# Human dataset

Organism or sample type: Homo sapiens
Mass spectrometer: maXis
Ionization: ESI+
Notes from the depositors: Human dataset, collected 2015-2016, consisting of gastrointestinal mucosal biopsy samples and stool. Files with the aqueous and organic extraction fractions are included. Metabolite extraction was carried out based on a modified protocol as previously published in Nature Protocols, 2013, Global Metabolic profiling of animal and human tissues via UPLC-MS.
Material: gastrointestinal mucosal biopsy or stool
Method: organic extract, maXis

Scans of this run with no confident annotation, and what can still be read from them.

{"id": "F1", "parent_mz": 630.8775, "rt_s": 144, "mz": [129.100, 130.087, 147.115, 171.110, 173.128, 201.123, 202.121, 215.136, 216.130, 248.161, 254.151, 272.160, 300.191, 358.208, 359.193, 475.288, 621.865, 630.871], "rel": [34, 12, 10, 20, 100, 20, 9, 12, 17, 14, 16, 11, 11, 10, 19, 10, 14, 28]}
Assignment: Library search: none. No confident formula. By mass alone: 173.128 C8H17N2O2+, 147.115 C11H15+.

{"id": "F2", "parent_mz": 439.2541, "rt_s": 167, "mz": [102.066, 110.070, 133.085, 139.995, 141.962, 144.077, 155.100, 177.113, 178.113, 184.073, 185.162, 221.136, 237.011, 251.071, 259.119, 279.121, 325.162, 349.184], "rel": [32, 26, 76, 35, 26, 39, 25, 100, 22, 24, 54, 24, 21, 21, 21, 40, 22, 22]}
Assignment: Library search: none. No confident formula. By mass alone: 110.070 C5H8N3+.

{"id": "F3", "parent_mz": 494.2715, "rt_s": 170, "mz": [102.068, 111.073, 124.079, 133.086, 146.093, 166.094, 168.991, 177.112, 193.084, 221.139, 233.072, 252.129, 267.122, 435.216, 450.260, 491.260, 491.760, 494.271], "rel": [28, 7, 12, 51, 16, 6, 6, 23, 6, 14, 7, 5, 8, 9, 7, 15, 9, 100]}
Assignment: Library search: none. No confident formula. By mass alone: 133.086 C6H13O3+.

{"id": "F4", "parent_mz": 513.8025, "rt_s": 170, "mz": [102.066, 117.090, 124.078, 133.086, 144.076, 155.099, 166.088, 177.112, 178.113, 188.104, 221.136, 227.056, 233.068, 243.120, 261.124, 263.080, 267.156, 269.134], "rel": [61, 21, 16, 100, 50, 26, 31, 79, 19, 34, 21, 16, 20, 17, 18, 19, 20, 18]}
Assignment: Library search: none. No confident formula. By mass alone: 144.076 C5H10N3O2+, 133.086 C6H13O3+.

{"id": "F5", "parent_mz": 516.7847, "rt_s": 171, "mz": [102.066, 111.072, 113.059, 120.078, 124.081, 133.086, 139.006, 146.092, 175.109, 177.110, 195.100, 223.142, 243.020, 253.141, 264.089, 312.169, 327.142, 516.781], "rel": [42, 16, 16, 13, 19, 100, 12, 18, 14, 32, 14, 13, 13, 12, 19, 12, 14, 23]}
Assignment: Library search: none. No confident formula. By mass alone: 133.086 C6H13O3+, 113.059 C6H9O2+.

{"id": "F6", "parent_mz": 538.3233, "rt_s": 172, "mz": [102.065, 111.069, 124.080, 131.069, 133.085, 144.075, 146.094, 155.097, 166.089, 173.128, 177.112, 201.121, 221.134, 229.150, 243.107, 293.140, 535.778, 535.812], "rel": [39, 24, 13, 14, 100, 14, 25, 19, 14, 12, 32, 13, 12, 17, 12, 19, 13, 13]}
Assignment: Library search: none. No confident formula. By mass alone: 144.075 C5H10N3O2+, 102.065 C3H8N3O+.

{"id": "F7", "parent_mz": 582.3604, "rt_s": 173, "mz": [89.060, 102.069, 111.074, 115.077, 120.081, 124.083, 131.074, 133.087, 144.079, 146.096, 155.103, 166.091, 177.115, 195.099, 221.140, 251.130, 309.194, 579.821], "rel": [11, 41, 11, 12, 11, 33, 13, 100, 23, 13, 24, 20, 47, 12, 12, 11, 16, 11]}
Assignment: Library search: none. No confident formula. By mass alone: 146.096 C10H12N+, 89.060 C4H9O2+.

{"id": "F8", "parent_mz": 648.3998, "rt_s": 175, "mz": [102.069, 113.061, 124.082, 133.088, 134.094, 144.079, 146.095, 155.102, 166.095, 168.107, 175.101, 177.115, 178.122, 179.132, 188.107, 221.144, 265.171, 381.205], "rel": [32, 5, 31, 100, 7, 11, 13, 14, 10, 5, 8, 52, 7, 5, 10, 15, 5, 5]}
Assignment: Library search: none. No confident formula. By mass alone: 146.095 C10H12N+.

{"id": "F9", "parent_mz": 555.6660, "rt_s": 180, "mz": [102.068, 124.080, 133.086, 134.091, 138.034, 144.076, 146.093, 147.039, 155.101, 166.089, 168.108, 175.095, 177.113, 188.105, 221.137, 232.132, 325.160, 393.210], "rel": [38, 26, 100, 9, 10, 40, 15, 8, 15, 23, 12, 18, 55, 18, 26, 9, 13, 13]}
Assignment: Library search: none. No confident formula. By mass alone: 144.076 C5H10N3O2+, 133.086 C6H13O3+.

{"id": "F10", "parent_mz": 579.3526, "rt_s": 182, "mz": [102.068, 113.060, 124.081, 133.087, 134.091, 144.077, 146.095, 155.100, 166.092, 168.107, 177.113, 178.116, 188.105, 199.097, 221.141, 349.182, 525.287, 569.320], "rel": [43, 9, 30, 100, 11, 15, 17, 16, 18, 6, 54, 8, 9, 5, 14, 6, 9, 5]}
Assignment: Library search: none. No confident formula. By mass alone: 113.060 C6H9O2+.

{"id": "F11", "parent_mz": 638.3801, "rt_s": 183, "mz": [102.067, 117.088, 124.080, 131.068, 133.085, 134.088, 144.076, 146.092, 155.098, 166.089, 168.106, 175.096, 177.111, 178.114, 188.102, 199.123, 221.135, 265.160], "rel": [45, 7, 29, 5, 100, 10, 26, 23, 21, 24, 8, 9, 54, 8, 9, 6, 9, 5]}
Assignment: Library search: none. No confident formula. By mass alone: 144.076 C5H10N3O2+, 133.085 C6H13O3+.

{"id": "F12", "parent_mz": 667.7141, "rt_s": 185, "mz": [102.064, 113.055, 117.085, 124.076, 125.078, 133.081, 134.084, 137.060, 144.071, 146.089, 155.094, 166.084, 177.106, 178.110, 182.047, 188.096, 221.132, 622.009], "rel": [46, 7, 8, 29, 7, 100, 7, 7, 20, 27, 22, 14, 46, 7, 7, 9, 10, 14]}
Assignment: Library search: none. No confident formula. By mass alone: 137.060 C8H9O2+, 124.076 C7H10NO+.

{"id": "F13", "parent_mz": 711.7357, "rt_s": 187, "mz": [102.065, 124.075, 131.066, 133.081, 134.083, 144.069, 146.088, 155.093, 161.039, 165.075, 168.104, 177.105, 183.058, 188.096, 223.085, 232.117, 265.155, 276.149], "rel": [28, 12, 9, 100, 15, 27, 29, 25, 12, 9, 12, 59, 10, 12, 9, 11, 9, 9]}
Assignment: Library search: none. No confident formula. By mass alone: 124.075 C7H10NO+, 102.065 C3H8N3O+.

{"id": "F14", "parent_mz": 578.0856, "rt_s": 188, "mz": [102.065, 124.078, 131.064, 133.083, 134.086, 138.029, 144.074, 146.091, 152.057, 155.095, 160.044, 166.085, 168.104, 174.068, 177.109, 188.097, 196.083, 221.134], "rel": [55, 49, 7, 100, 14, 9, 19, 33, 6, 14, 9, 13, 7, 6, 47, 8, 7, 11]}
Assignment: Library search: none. No confident formula. By mass alone: 146.091 C5H12N3O2+, 138.029 C5H4N3O2+, 102.065 C3H8N3O+.

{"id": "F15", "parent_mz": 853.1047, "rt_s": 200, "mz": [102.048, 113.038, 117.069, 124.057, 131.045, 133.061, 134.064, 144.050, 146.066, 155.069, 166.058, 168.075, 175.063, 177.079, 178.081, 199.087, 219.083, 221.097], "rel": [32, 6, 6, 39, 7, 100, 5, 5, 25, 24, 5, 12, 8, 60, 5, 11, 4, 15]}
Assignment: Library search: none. No confident formula. By mass alone: 168.075 C7H10N3O2+, 117.069 C9H9+, 113.038 C9H5+.

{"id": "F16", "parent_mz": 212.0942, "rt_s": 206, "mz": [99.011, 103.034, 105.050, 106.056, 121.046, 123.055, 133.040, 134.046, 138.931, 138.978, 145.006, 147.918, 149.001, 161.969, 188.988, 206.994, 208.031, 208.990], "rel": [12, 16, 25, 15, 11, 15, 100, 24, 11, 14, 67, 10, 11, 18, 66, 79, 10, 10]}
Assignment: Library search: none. No confident formula. Mass differences fit C6H6 to 134.046.

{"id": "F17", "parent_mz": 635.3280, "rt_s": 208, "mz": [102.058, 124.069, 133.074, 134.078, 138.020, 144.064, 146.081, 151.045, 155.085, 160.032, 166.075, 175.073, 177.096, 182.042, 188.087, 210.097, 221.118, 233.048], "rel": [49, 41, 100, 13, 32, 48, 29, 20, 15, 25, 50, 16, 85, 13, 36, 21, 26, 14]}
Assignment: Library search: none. No confident formula. By mass alone: 155.085 C12H11+, 146.081 C6H12NO3+, 144.064 C6H10NO3+.

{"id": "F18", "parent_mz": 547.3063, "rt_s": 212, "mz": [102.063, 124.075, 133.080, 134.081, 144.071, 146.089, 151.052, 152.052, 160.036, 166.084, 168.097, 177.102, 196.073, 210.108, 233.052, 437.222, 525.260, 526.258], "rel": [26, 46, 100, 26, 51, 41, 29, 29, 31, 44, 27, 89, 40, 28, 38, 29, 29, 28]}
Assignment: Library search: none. No confident formula. By mass alone: 124.075 C7H10NO+.

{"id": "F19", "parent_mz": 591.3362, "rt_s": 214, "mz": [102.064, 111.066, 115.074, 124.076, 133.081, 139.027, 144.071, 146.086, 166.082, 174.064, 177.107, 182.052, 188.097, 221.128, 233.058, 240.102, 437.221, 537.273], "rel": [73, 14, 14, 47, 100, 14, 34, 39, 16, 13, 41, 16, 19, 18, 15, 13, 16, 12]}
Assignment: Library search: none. No confident formula. By mass alone: 111.066 C4H7N4+.

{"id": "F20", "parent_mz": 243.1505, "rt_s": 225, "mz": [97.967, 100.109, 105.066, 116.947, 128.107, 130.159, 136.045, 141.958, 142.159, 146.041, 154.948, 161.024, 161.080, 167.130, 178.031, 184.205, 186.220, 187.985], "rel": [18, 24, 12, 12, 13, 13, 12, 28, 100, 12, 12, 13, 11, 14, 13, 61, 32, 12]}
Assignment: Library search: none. No confident formula. By mass alone: 142.159 C9H20N+, 130.159 C8H20N+.

{"id": "F21", "parent_mz": 432.2490, "rt_s": 289, "mz": [119.085, 133.065, 134.068, 135.079, 147.115, 175.015, 176.020, 191.142, 192.147, 206.167, 227.045, 231.077, 275.068, 331.129, 332.133, 357.035, 387.192, 388.192], "rel": [6, 47, 7, 4, 4, 46, 5, 44, 6, 4, 4, 10, 20, 100, 23, 4, 24, 5], "ann": ["C9H11+", "C9H9O+", "", "C9H11O+", "C11H15+", "", "", "C13H19O+", "", "", "", "", "", "C18H15N6O+", "", "", "C22H23N6O+ (C2H7N lost)", ""]}
Assignment: Ion formula probably C24H30N7O+.

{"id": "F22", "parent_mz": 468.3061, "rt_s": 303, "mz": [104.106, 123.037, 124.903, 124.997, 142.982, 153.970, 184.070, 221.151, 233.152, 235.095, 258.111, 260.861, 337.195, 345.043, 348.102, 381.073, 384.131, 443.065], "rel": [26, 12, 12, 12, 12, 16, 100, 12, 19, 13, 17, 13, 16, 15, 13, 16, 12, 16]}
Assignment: Ion formula probably C22H47NO7P+.

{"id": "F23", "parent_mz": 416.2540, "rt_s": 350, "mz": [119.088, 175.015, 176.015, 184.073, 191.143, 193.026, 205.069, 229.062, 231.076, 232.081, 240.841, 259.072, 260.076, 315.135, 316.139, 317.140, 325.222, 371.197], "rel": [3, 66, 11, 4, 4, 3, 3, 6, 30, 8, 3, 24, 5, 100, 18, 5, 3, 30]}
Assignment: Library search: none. Tentative formulas, best first: C21H39NO5P+, score 0.10. Mass differences fit C2H7N to 371.197.

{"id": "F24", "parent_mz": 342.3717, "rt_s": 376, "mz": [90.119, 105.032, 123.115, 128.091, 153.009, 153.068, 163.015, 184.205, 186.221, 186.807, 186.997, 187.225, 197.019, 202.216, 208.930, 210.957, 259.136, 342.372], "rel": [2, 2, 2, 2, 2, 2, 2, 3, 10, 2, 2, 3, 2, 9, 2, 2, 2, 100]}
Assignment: Ion formula probably C22H48NO+.

{"id": "F25", "parent_mz": 340.3559, "rt_s": 383, "mz": [95.084, 96.121, 102.070, 113.095, 141.872, 151.156, 155.143, 156.145, 166.842, 166.978, 186.218, 187.218, 205.120, 207.046, 251.908, 253.035, 255.997, 295.175], "rel": [7, 9, 7, 17, 7, 7, 100, 7, 8, 7, 46, 8, 7, 7, 7, 8, 7, 7], "ann": ["C7H11+", "", "", "C7H13O+", "", "", "C10H19O+", "", "", "", "", "", "", "", "", "", "", ""]}
Assignment: Ion formula probably C22H46NO+.
